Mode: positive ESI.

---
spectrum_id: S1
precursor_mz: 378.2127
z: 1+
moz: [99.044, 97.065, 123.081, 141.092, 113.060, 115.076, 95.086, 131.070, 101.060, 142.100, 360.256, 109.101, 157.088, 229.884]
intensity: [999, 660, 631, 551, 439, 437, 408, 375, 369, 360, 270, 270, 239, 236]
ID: Tentative composition C17H32NO8+. This spectrum alone may not be enough to confirm it. (p = 0.61). Elutes at 16.6 min.
Peak formulas, by exact mass: 157.088 C11H11N+•; 141.092 C8H13O2+; 131.070 C6H11O3+; 123.081 C8H11O+; 115.076 C6H11O2+; 113.060 C6H9O2+; 109.101 C8H13+; 101.060 C5H9O2+; 99.044 C5H7O2+; 97.065 C6H9O+; 95.086 C7H11+

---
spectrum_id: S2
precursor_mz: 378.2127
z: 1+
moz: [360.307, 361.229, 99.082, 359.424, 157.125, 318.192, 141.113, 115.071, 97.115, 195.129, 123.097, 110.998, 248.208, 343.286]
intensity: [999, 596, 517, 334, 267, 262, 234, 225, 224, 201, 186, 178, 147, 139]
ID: Mass differences fit C2H4O2 to 318.192. Low-mass fragments fit 141.113 C6H13N4+. No confident formula. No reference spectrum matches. Elutes at 16.6 min.

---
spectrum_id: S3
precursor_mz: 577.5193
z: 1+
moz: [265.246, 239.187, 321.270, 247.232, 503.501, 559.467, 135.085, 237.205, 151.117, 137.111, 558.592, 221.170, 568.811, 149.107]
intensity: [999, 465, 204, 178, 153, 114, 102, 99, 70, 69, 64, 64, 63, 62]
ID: Tentative composition C37H69O4+. This scan alone may not settle the call. Elutes at 16.7 min.

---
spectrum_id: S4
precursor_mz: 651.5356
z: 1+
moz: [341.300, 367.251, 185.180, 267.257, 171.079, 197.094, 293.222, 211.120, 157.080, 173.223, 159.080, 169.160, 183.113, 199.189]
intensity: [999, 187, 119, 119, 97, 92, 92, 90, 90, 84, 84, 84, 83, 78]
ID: The ion is C43H71O4+. This scan alone may not settle the call. Some main peaks are unassigned, so the spectrum may be mixed. Elutes at 16.8 min.

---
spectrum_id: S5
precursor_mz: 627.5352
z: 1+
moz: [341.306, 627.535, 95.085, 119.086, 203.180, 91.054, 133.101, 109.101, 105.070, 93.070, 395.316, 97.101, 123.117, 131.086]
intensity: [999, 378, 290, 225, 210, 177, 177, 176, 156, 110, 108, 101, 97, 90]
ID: Tentative composition C41H71O4+. Elutes at 17.0 min.
Peak formulas, by exact mass: 627.535 C41H71O4+ (precursor); 395.316 C24H43O4+; 341.306 C21H41O3+; 203.180 C15H23+; 133.101 C10H13+; 131.086 C10H11+; 123.117 C9H15+; 119.086 C9H11+; 109.101 C8H13+; 105.070 C8H9+; 97.101 C7H13+; 95.085 C7H11+; 93.070 C7H9+; 91.054 C7H7+

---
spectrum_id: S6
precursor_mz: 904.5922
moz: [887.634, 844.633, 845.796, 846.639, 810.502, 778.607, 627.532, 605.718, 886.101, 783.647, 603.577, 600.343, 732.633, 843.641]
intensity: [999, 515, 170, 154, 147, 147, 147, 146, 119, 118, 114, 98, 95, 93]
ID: Tentative composition C47H87NO13P+. Some main peaks are unassigned, so the spectrum may be mixed. Elutes at 17.0 min.

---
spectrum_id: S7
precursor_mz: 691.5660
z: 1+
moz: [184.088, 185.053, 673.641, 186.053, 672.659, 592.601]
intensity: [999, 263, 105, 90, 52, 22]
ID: Likely inorganic or metal-containing ion. This scan alone may not settle the call. (p = 0.73). Elutes at 17.1 min.

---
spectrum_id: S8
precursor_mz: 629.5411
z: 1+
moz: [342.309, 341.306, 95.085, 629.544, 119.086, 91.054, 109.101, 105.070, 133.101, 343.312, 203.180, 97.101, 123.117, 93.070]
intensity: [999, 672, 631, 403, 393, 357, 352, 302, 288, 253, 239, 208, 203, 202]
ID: Tentative composition C41H71O4+. Likely class: Glycerolipids. The selected precursor is its M+2 isotope peak. (p = 0.84). Elutes at 17.2 min.

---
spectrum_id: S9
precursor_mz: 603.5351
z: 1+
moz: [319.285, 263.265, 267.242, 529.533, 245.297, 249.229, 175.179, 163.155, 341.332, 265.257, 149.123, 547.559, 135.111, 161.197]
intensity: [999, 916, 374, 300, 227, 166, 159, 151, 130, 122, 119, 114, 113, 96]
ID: Tentative composition C39H71O4+. Elutes at 17.3 min.

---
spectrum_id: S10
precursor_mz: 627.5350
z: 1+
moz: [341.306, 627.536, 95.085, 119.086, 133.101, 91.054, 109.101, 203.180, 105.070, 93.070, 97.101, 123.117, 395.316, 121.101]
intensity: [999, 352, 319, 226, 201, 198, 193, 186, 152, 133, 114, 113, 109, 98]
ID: Tentative composition C41H71O4+. Elutes at 17.3 min.
Peak formulas, by exact mass: 627.536 C41H71O4+ (precursor); 395.316 C24H43O4+; 341.306 C21H41O3+; 203.180 C15H23+; 133.101 C10H13+; 123.117 C9H15+; 121.101 C9H13+; 119.086 C9H11+; 109.101 C8H13+; 105.070 C8H9+; 97.101 C7H13+; 95.085 C7H11+; 93.070 C7H9+; 91.054 C7H7+

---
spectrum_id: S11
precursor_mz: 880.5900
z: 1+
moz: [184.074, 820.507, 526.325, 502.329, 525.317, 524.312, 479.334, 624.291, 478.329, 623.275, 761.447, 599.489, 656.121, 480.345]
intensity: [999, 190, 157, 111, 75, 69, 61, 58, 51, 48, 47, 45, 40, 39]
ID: Tentative composition C45H87NO13P+. This scan alone may not settle the call. (p = 0.67). Elutes at 17.4 min.
Peak formulas, by exact mass: 599.489 C35H67O7+; 502.329 C26H49NO6P+; 478.329 C24H49NO6P+; 184.074 C5H15NO4P+

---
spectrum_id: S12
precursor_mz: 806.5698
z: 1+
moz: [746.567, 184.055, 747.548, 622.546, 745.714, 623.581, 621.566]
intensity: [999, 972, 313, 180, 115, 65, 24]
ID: Tentative composition C46H81NO8P+. This scan alone may not settle the call. Some main peaks are unassigned, so the spectrum may be mixed. Elutes at 17.5 min.

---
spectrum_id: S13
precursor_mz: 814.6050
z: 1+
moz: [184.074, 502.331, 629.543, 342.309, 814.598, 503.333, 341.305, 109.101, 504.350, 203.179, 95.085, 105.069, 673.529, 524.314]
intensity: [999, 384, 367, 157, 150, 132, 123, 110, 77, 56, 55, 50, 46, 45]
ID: Low-mass fragments fit 109.101 C8H13+, 105.069 C8H9+, 95.085 C7H11+. No confident formula. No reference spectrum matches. Elutes at 17.7 min.

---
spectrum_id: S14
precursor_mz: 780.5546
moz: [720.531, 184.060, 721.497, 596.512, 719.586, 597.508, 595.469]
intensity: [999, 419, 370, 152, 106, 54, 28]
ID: The ion is C44H79NO8P+. This scan alone may not settle the call. Elutes at 17.8 min.

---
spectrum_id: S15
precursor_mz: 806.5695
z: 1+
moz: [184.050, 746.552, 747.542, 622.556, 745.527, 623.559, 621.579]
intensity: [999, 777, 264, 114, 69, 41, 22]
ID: C46H81NO8P+; most likely C46H80NO8P as [M+H]+. No structure assigned. This scan alone may not settle the call. (p = 0.74). Elutes at 17.8 min.

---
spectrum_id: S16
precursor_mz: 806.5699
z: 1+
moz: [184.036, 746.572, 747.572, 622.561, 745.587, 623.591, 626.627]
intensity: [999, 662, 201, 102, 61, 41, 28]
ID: Tentative composition C46H81NO8P+. This scan alone may not settle the call. Elutes at 18.0 min.

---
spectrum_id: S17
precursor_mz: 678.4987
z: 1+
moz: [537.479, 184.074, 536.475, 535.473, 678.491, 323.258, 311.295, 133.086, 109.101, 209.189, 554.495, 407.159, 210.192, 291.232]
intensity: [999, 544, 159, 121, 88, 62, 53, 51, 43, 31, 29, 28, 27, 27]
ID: Tentative composition C36H71NO8P+. The selected precursor is its M+2 isotope peak. (p = 0.71). Elutes at 18.1 min.

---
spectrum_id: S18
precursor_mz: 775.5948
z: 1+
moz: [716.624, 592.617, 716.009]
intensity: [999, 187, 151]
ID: Tentative composition C42H84N2O8P+. This scan alone may not settle the call. Elutes at 19.4 min.

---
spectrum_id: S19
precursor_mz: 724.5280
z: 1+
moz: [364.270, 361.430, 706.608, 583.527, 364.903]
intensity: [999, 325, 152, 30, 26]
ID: Tentative composition C41H75NO7P+. Elutes at 20.1 min.

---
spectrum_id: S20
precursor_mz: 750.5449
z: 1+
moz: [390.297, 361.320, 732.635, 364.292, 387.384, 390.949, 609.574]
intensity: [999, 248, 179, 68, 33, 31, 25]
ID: Tentative composition C43H77NO7P+. This scan alone may not settle the call. Elutes at 20.5 min.

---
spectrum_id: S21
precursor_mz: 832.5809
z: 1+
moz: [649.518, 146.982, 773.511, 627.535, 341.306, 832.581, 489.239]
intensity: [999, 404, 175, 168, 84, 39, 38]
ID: Tentatively the lipid PC 38:4 (C46H84NO8P, [M+Na]+). (p = 0.50). Elutes at 20.6 min.
Peak formulas, by exact mass: 832.581 C46H84NNaO8P+ (precursor); 773.511 C43H75NaO8P+; 341.306 C21H41O3+; 146.982 C2H5NaO4P+

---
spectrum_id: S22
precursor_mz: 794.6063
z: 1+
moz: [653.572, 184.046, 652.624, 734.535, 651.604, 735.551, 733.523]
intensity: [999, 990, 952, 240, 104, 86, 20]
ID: Tentative composition C46H85NO7P+. This scan alone may not settle the call. Elutes at 20.7 min.

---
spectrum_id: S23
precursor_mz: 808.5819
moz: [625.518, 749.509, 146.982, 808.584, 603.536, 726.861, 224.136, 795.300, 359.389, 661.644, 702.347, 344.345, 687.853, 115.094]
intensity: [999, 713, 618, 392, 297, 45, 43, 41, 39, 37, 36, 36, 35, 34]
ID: Tentative composition C44H84NNaO8P+. Likely class: Glycerophospholipids. (p = 0.64). Elutes at 20.8 min.
Peak formulas, by exact mass: 808.584 C44H84NNaO8P+ (precursor); 749.509 C41H75NaO8P+; 603.536 C39H71O4+; 146.982 C2H5NaO4P+

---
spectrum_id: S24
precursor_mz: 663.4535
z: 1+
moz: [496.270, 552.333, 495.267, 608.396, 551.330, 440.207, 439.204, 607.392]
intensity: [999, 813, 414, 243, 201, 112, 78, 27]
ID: [M+H]+ of C42H63O4P, probably Tris(2,4-di-tert-butylphenyl)phosphate, CC(C)(C)c1ccc(OP(=O)(Oc2ccc(C(C)(C)C)cc2C(C)(C)C)Oc2ccc(C(C)(C)C)cc2C(C)(C)C)c(C(C)(C)C)c1. Elutes at 21.1 min.

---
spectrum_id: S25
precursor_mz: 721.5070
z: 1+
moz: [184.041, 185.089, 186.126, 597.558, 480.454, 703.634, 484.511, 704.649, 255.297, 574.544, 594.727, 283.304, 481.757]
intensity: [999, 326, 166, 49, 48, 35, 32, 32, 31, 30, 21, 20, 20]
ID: Tentative composition C38H73O12+. This scan alone may not settle the call. Elutes at 21.2 min.

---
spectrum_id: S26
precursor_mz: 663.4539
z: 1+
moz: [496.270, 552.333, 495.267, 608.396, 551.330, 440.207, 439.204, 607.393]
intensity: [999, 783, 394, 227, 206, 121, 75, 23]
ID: [M+H]+ of C42H63O4P, probably Tris(2,4-di-tert-butylphenyl)phosphate, CC(C)(C)c1ccc(OP(=O)(Oc2ccc(C(C)(C)C)cc2C(C)(C)C)Oc2ccc(C(C)(C)C)cc2C(C)(C)C)c(C(C)(C)C)c1. Elutes at 21.2 min.

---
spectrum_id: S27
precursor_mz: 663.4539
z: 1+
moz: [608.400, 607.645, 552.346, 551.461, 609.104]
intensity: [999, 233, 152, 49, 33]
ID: [M+H]+ of C42H63O4P, probably Tris(2,4-di-tert-butylphenyl)phosphate, CC(C)(C)c1ccc(OP(=O)(Oc2ccc(C(C)(C)C)cc2C(C)(C)C)Oc2ccc(C(C)(C)C)cc2C(C)(C)C)c(C(C)(C)C)c1. Likely class: Organic phosphoric acids and derivatives. This scan alone may not settle the call. (p = 0.78). Elutes at 21.2 min.
Structure candidates for C42H63O4P [M+H]+, most likely first: Tris(2,4-di-tert-butylphenyl)phosphate, CC(C)(C)c1ccc(OP(=O)(Oc2ccc(C(C)(C)C)cc2C(C)(C)C)Oc2ccc(C(C)(C)C)cc2C(C)(C)C)c(C(C)(C)C)c1: 0.78; other: 0.22
Peak formulas, by exact mass: 608.400 C38H57O4P+•; 551.461 C41H59+

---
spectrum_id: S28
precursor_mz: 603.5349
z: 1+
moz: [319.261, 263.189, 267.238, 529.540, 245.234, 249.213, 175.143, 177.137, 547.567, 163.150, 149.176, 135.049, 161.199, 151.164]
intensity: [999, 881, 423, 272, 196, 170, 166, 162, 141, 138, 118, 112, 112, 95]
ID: Tentative composition C39H71O4+. This scan alone may not settle the call. Elutes at 21.3 min.

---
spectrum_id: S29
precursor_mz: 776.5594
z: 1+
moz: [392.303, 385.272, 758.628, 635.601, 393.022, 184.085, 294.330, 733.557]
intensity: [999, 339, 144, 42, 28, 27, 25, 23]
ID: Tentative composition C45H79NO7P+. Elutes at 21.6 min.

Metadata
Instrument: LTQ Velos ETD
Study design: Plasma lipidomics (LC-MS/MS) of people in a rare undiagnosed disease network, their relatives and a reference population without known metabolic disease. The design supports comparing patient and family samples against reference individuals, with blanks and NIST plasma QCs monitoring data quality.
Method: LC-MS/MS lipidomics positive mode
Run type: pooled QC
Project: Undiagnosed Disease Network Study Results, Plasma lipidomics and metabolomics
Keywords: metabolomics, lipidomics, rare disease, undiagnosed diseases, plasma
